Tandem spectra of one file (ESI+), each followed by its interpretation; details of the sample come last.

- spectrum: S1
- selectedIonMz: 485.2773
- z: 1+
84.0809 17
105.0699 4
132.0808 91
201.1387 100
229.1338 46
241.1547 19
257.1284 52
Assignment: Main product ions: 201.1387 C13H17N2+, 132.0808 C9H10N+. Likely formula C26H36N4O5 ([M+H]+, ion C26H37N4O5+). Class: Carboxylic acids and derivatives. Retention time: 179 s.

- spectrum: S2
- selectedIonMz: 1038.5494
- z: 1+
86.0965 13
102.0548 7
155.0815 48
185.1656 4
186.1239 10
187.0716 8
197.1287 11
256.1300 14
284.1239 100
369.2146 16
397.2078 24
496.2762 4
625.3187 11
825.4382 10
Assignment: Tentative composition C46H76N11O16+. This ion alone may not settle the call. Retention time: 179 s.

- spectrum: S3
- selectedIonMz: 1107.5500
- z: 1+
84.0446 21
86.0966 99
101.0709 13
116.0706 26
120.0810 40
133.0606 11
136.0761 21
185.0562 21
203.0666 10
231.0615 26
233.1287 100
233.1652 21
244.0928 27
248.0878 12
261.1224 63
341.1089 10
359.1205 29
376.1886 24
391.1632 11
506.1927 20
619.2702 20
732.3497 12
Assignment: Low-mass fragments fit 120.0810 C8H10N+, 116.0706 C5H10NO2+, 86.0966 C5H12N+. Possible markers: 120.0810 (phenylalanine immonium), 86.0966 (leucine or isoleucine immonium). Retention time: 179 s.

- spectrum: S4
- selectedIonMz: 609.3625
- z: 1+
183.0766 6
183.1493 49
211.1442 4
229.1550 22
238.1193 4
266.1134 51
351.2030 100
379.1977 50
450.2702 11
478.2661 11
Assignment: Likely formula C29H48N6O8 ([M+H]+, ion C29H49N6O8+). Retention time: 180 s.

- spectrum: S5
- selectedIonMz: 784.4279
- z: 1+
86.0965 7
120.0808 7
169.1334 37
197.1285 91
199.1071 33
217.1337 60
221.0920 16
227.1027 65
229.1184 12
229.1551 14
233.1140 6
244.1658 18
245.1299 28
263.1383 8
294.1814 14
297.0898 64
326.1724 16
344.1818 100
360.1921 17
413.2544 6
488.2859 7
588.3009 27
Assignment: Peaks explained: 227.1027 C10H15N2O4+, 197.1285 C10H17N2O2+. Likely formula C39H57N7O10 ([M+H]+, ion C39H58N7O10+). Class: Carboxylic acids and derivatives. Retention time: 180 s.

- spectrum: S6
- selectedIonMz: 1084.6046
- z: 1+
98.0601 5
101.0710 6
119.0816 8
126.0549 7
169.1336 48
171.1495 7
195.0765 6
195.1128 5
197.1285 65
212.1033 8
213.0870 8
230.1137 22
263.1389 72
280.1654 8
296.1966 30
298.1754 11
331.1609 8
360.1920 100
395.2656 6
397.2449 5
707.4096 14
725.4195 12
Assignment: Tentatively CC(C)C(NC(=O)C(NC(=O)C1CCCN1C(=O)C(NC(=O)C(CCC(N)=O)NC(=O)C(N)C(C)O)C(C)O)C(C)C)C(=O)NC(C(=O)N1CCCC1C(=O)N1CCCC1C(=O)NC(Cc1ccccc1)C(=O)O)C(C)C or a related isomer (C52H81N11O14, [M+H]+). Class: Carboxylic acids and derivatives. Retention time: 180 s.
Chance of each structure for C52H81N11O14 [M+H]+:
0.35 CC(C)C(NC(=O)C(NC(=O)C1CCCN1C(=O)C(NC(=O)C(CCC(N)=O)NC(=O)C(N)C(C)O)C(C)O)C(C)C)C(=O)NC(C(=O)N1CCCC1C(=O)N1CCCC1C(=O)NC(Cc1ccccc1)C(=O)O)C(C)C
0.65 not listed

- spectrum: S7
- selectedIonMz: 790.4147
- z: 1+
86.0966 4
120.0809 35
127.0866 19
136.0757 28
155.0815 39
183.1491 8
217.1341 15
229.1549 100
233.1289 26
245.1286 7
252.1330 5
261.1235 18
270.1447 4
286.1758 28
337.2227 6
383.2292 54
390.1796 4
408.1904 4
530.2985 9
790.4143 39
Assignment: Peaks explained: 286.1758 C13H24N3O4+, 233.1289 C13H17N2O2+, 229.1549 C11H21N2O3+, 155.0815 C7H11N2O2+, 136.0757 C8H10NO+, 120.0809 C8H10N+. [M+H]+ of C41H55N7O9; probably CCC(C)C(NC(=O)C1CCCN1C(=O)CNC(=O)C1CCCN1C(=O)C(Cc1ccccc1)NC(=O)C1CCCN1C(=O)C(N)Cc1ccc(O)cc1)C(=O)O or a near isomer. Retention time: 180 s.
Chance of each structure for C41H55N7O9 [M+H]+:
0.72 CCC(C)C(NC(=O)C1CCCN1C(=O)CNC(=O)C1CCCN1C(=O)C(Cc1ccccc1)NC(=O)C1CCCN1C(=O)C(N)Cc1ccc(O)cc1)C(=O)O
0.28 not listed

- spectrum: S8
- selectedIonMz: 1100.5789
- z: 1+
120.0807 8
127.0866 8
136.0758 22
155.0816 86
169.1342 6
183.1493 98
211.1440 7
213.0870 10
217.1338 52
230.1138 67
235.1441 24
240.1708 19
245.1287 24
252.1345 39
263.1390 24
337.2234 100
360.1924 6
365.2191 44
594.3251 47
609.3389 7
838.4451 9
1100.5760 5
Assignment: Tentatively CCC(C)C(NC(=O)C1CCCN1C(=O)CNC(=O)C1CCCN1C(=O)C(Cc1ccccc1)NC(=O)C1CCCN1C(=O)C(Cc1ccc(O)cc1)NC(=O)C(N)C(C)C)C(=O)N1CCCC1C(=O)NC(CC(N)=O)C(=O)O or a related isomer (C55H77N11O13, [M+H]+). Class: Carboxylic acids and derivatives. Retention time: 181 s.
Chance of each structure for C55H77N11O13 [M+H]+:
0.20 CCC(C)C(NC(=O)C1CCCN1C(=O)CNC(=O)C1CCCN1C(=O)C(Cc1ccccc1)NC(=O)C1CCCN1C(=O)C(Cc1ccc(O)cc1)NC(=O)C(N)C(C)C)C(=O)N1CCCC1C(=O)NC(CC(N)=O)C(=O)O
0.80 not listed

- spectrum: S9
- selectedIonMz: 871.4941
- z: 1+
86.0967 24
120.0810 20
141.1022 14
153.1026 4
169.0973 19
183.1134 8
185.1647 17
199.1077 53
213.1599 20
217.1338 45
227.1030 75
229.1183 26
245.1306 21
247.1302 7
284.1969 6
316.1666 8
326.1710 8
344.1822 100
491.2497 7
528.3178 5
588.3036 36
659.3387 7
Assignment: Fragment formulas: 588.3036 C29H42N5O8+, 229.1183 C10H17N2O4+, 227.1030 C10H15N2O4+, 217.1338 C13H17N2O+, 199.1077 C9H15N2O3+, 86.0967 C5H12N+. Likely formula C43H66N8O11 ([M+H]+, ion C43H67N8O11+). Retention time: 181 s.

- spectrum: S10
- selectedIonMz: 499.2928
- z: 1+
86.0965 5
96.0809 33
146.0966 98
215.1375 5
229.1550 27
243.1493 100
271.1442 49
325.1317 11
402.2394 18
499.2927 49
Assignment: Peaks explained: 243.1493 C15H19N2O+, 146.0966 C10H12N+. Likely formula C27H38N4O5 ([M+H]+, ion C27H39N4O5+). Retention time: 181 s.

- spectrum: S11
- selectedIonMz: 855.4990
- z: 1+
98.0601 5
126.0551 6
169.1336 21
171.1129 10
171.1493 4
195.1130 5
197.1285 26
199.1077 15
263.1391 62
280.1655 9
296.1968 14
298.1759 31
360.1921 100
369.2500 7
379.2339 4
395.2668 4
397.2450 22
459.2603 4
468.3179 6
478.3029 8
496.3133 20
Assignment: Tentatively CC(C)C(NC(=O)C(NC(=O)C1CCCN1C(=O)C(N)C(C)O)C(C)C)C(=O)NC(C(=O)N1CCCC1C(=O)N1CCCC1C(=O)NC(Cc1ccccc1)C(=O)O)C(C)C or a related isomer (C43H66N8O10, [M+H]+). Class: Polypeptides. Retention time: 182 s.
Chance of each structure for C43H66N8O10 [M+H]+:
0.64 CC(C)C(NC(=O)C(NC(=O)C1CCCN1C(=O)C(N)C(C)O)C(C)C)C(=O)NC(C(=O)N1CCCC1C(=O)N1CCCC1C(=O)NC(Cc1ccccc1)C(=O)O)C(C)C
0.36 not listed

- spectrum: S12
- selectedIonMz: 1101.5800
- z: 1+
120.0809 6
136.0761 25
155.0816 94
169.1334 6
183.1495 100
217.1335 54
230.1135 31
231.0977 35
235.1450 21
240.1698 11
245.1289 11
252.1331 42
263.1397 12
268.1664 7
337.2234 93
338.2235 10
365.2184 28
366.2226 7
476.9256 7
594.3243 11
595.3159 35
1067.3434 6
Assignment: Likely formula C55H77N11O13 ([M+H]+, ion C55H78N11O13+). Class: Carboxylic acids and derivatives. The selected precursor is its M+1 isotope peak. Retention time: 183 s.

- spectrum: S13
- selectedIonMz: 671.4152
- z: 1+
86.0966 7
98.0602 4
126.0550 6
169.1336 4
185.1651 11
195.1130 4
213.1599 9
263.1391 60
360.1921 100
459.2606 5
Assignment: Likely formula C35H54N6O7 ([M+H]+, ion C35H55N6O7+). Class: Polypeptides. Retention time: 185 s.

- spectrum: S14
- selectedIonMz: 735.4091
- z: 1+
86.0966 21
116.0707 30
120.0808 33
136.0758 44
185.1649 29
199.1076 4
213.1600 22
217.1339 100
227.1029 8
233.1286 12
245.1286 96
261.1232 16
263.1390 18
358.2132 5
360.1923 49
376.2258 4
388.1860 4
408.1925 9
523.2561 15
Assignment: Main product ions: 245.1286 C14H17N2O2+, 217.1339 C13H17N2O+. Tentatively CC(C)CC(N)C(=O)NC(C(=O)NC(Cc1ccc(O)cc1)C(=O)N1CCCC1C(=O)NC(Cc1ccccc1)C(=O)N1CCCC1C(=O)O)C(C)C or a related isomer (C39H54N6O8, [M+H]+). Class: Polypeptides. Retention time: 185 s.
Chance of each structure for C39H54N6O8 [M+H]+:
0.51 CC(C)CC(N)C(=O)NC(C(=O)NC(Cc1ccc(O)cc1)C(=O)N1CCCC1C(=O)NC(Cc1ccccc1)C(=O)N1CCCC1C(=O)O)C(C)C
0.49 not listed

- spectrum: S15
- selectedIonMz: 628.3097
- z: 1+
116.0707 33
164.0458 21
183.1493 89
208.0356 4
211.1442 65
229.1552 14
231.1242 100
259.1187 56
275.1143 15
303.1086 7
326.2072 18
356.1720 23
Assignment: Likely formula C30H41N7O8 ([M+H]+, ion C30H42N7O8+). Retention time: 186 s.

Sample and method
Organism or sample type: Bacillus cereus
Instrument: Q Exactive
Preparation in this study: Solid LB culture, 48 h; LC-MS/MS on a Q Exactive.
Medium: LB agar
Time: 48 h
Strain: AH187
Study: Baccereus
Repository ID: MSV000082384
